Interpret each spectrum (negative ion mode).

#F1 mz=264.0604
(96.008,329) "C4H2NO2-" / (145.061,73)
(150.017,95) "C5H5NNaO3-" / (167.043,103)
(193.059,999) / (217.002,42)
(264.060,875) "C9H11N3NaO5- precursor"
Call: Likely gamma-Glutamyl-beta-cyanoalanine, N#CCC(NC(=O)CCC(N)C(=O)O)C(=O)O (C9H13N3O5, [M+Na-2H]-). Likely class: Carboxylic acids and derivatives. Another ion of the same compound would help confirm this. (p = 0.77). tR 9.1 min. Energy setting: 30.

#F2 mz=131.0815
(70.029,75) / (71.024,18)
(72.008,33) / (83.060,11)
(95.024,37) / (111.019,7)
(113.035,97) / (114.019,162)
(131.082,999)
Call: Ion formula C5H11N2O2-; adduct and structure open. The spectrum may be mixed. tR 8.7 min. Energy setting: 30.

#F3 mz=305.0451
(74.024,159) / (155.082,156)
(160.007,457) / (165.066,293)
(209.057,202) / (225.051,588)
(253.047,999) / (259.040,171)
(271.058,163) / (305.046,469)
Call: Tentative composition C10H13N2O7S-. tR 8.7 min. Energy setting: 30.

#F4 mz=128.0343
(82.029,30) "C4H4NO- (CH2O2 lost)" / (93.024,9)
(128.034,999) "C5H6NO3- precursor"
Call: Ion formula C5H6NO3-; adduct and structure open. Likely class: Carboxylic acids and derivatives. This scan alone may not settle the call. (p = 0.96). tR 8.7 min. Energy setting: 30.

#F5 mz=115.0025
(71.013,999) "C3H3O2- (CO2 lost)" / (115.003,71) "C4H3O4- precursor"
Call: Ion C4H3O4-, likely [M-H]- of C4H4O4; structure open. This scan alone may not settle the call. (p = 0.75). tR 8.8 min. Energy setting: 30.
Possible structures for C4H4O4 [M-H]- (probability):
Fumaric acid, O=C(O)C=CC(=O)O (0.29)
3-hydroxy-4-oxobut-2-enoic acid, O=CC(O)=CC(=O)O (0.03)
something else (0.68)

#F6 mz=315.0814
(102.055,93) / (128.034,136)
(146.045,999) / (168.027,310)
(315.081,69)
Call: Formula candidates: C16H12FN2O4- (score 0.60, explains 100%); C12H15N2O8- (score 0.13, explains 100%). If right, neutral C16H13FN2O4, [M-H]-. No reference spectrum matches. tR 8.6 min. Energy setting: 30.

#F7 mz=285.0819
(113.035,217) "C4H5N2O2-" / (114.019,89) "C4H4NO3-"
(131.045,999) "C4H7N2O3-" / (285.082,89) "C10H13N4O6- precursor"
Call: Ion C10H13N4O6-, likely [M-H]- of C10H14N4O6; structure open. (p = 0.74). tR 8.6 min. Energy setting: 30.

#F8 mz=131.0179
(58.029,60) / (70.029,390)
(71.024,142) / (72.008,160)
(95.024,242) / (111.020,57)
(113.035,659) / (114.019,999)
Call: No formula scored well. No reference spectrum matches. The spectrum may be mixed. tR 8.6 min. Energy setting: 30.

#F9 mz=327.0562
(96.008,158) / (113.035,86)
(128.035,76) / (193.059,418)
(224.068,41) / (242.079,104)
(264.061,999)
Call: Formula candidates: C15H11N4O3S- (score 0.68, explains 100%). If right, neutral C15H12N4O3S, [M-H]-. Assuming C15H11N4O3S-: main product ions: 128.035 C5H6NO3-, 113.035 C4H5N2O2-, 96.008 C4H2NO2-. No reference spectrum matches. tR 9.1 min. Energy setting: 30.

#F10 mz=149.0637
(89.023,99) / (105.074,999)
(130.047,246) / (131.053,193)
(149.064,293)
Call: Neutral losses: CO2 to 105.074. Formula candidates: C6H13O2S- (score 0.81, explains 57%). Assuming C6H13O2S-: peaks explained: 131.053 C6H11OS-, 105.074 C5H13S-. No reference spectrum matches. tR 8.7 min. Energy setting: 30.

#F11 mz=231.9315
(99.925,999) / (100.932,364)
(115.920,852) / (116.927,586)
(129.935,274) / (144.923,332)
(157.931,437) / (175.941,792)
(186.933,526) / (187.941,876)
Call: Likely inorganic or metal-containing ion. (p = 0.80). tR 8.7 min. Energy setting: 30.

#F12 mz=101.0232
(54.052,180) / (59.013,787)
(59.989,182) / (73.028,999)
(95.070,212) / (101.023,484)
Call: Neutral losses: CO to 73.028, C2H2O to 59.013. No formula scored well. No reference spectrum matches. tR 8.8 min. Energy setting: 30.

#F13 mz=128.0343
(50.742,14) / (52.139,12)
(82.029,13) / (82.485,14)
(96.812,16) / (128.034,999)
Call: Tentative composition C5H6NO3-. This scan alone may not settle the call. tR 9.0 min. Energy setting: 30.

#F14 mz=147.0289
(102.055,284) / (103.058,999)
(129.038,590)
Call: Ion formula C5H7O5-; adduct and structure open. Some main peaks are unassigned, so the spectrum may be mixed. The spectrum may be mixed. tR 8.7 min. Energy setting: 30.

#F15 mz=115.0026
(71.013,999) "C3H3O2- (CO2 lost)" / (115.003,110) "C4H3O4- precursor"
Call: Ion C4H3O4-, likely [M-H]- of C4H4O4; structure open. This scan alone may not settle the call. (p = 0.84). tR 8.6 min. Energy setting: 30.
Possible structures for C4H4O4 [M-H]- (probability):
Fumaric acid, O=C(O)C=CC(=O)O (0.10)
something else (0.90)

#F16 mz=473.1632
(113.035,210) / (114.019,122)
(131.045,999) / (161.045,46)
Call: No formula scored well. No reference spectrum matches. tR 8.6 min. Energy setting: 30.

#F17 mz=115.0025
(71.013,999) "C3H3O2- (CO2 lost)" / (115.003,103) "C4H3O4- precursor"
Call: Ion C4H3O4-, likely [M-H]- of C4H4O4; structure open. This scan alone may not settle the call. (p = 0.79). tR 9.0 min. Energy setting: 30.
Possible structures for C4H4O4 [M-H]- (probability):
Fumaric acid, O=C(O)C=CC(=O)O (0.33)
3-hydroxy-4-oxobut-2-enoic acid, O=CC(O)=CC(=O)O (0.03)
2-methyl-3-oxooxirane-2-carboxylic acid, CC1(C(=O)O)OC1=O (0.03)
something else (0.61)

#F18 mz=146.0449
(102.055,999) "C4H8NO2- (CO2 lost)" / (128.034,442) "C5H6NO3- (H2O lost)"
(146.045,288) "C5H8NO4- precursor"
Call: Best structure, with high confidence: glutamic acid, NC(CCC(=O)O)C(=O)O (C5H9NO4, [M-H]-). Likely class: Carboxylic acids and derivatives. (p = 0.96). tR 8.8 min. Energy setting: 30.
Possible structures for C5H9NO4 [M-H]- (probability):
glutamic acid, NC(CCC(=O)O)C(=O)O (0.96)
something else (0.04)

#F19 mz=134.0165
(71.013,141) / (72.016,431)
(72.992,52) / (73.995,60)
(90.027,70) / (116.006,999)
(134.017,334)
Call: Tentative composition C4H5O5-. The selected precursor is its M+1 isotope peak. tR 8.6 min. Energy setting: 30.

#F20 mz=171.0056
(78.958,999) "O3P- (C3H8O3 lost)" / (96.968,65) "H2O4P- (C3H6O2 lost)"
(171.006,209) "C3H8O6P- precursor"
Call: [M-H]- of C3H9O6P; best candidate, uncertain: Glycerol 3-phosphate, O=P(O)(O)OCC(O)CO. (p = 0.53). tR 8.9 min. Energy setting: 30.
Possible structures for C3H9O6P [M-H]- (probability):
Glycerol 3-phosphate, O=P(O)(O)OCC(O)CO (0.53)
Glycerol 2-phosphate, O=P(O)(O)OC(CO)CO (0.23)
something else (0.24)

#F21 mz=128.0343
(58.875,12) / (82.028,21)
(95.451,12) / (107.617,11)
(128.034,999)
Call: Ion formula C5H6NO3-; adduct and structure open. This scan alone may not settle the call. tR 8.8 min. Energy setting: 30.

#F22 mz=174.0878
(131.082,999) "C5H11N2O2- (HNCO lost)"
Call: Likely Citrulline, NC(=O)NCCCC(N)C(=O)O (C6H13N3O3, [M-H]-). (p = 0.78). tR 8.7 min. Energy setting: 30.
Possible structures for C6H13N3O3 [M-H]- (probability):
Citrulline, NC(=O)NCCCC(N)C(=O)O (0.78)
something else (0.22)

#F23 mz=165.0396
(55.018,41) "C3H3O-" / (75.007,999) "C2H3O3- (C3H6O3 lost)"
(129.018,183) "C5H5O4- (2 H2O lost)" / (147.029,53) "C5H7O5- (H2O lost)"
(165.040,778) "C5H9O6- precursor"
Call: Likely Xylonic acid, O=C(O)C(O)C(O)C(O)CO (C5H10O6, [M-H]-). Likely class: Organooxygen compounds. (p = 0.79). tR 8.8 min. Energy setting: 30.
Possible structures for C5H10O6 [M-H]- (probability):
Xylonic acid, O=C(O)C(O)C(O)C(O)CO (0.79)
something else (0.21)

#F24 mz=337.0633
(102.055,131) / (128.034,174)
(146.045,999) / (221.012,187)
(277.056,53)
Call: No formula scored well. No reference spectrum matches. tR 8.7 min. Energy setting: 30.

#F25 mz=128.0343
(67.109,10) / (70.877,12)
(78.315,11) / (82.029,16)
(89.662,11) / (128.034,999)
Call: Ion formula C5H6NO3-; adduct and structure open. This scan alone may not settle the call. tR 8.9 min. Energy setting: 30.

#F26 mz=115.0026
(71.013,999) "C3H3O2- (CO2 lost)" / (115.003,108) "C4H3O4- precursor"
Call: Ion C4H3O4-, likely [M-H]- of C4H4O4; structure open. This scan alone may not settle the call. (p = 0.82). tR 8.7 min. Energy setting: 30.
Possible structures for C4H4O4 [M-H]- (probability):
Fumaric acid, O=C(O)C=CC(=O)O (0.33)
2-oxooxetane-3-carboxylic acid, O=C(O)C1COC1=O (0.04)
3-hydroxy-4-oxobut-2-enoic acid, O=CC(O)=CC(=O)O (0.03)
something else (0.60)

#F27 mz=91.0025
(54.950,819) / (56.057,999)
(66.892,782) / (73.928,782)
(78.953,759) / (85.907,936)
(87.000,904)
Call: Likely inorganic or metal-containing ion. (p = 0.65). tR 9.0 min. Energy setting: 30.

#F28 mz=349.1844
(131.082,999) "C5H11N2O2-" / (174.088,632) "C6H12N3O3-"
Call: Ion formula C12H25N6O6-; adduct and structure open. (p = 0.98). tR 8.7 min. Energy setting: 30.

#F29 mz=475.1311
(71.013,40) "C3H3O2-" / (115.003,210) "C4H3O4-"
(133.013,999) "C4H5O5-" / (214.170,49)
Call: Tentative composition C16H27O16-. (p = 0.51). tR 8.9 min. Energy setting: 30.

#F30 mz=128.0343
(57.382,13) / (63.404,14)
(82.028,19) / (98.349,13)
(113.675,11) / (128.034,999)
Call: Tentative composition C5H6NO3-. This scan alone may not settle the call. tR 9.0 min. Energy setting: 30.

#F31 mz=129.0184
(57.033,102) "C3H5O- (C2O3 lost)" / (67.018,321) "C4H3O- (CH2O3 lost)"
(83.032,133) / (85.028,999) "C4H5O2- (CO2 lost)"
(101.023,189) "C4H5O3- (CO lost)" / (124.022,84)
Call: Tentative composition C5H5O4-. (p = 0.80) The spectrum may be mixed. tR 8.7 min. Energy setting: 30.

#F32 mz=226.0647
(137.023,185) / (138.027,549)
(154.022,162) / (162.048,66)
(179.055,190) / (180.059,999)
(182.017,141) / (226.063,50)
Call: Ion formula C7H13O8-; adduct and structure open. The selected precursor is its M+1 isotope peak. tR 8.7 min. Energy setting: 30.

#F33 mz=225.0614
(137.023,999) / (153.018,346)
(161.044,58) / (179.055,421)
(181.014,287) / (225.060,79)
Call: Ion formula C7H13O8-; adduct and structure open. tR 8.7 min. Energy setting: 30.

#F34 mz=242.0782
(96.008,999) "C4H2NO2-" / (113.035,804) "C4H5N2O2- from *NC(CC#N)C(=O)O"
(127.050,469) "C5H7N2O2-" / (127.087,89) "C6H11N2O-"
(128.034,562) "C5H6NO3- from *C(=O)CCC(N)C(=O)O" / (145.061,230) "C5H9N2O3- (C4H3NO2 lost)"
(171.077,224) "C7H11N2O3- (C2HNO2 lost)" / (206.057,231) "C9H8N3O3- (2 H2O lost)"
(224.068,311) "C9H10N3O4- (H2O lost)" / (242.079,152) "C9H12N3O5- precursor"
Call: Likely gamma-Glutamyl-beta-cyanoalanine, N#CCC(NC(=O)CCC(N)C(=O)O)C(=O)O (C9H13N3O5, [M-H]-). (p = 0.81). tR 9.1 min. Energy setting: 30.
Possible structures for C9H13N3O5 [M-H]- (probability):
gamma-Glutamyl-beta-cyanoalanine, N#CCC(NC(=O)CCC(N)C(=O)O)C(=O)O (0.81)
something else (0.19)

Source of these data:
Sample origin: Arabidopsis thaliana
Mass spectrometer: Thermo Q Exactive HF hybrid Orbitrap
Material: plant tissue
Method: HILIC amide, negative mode
Data set: Arabidopsis Nit1 knockout metabolomics
Accession: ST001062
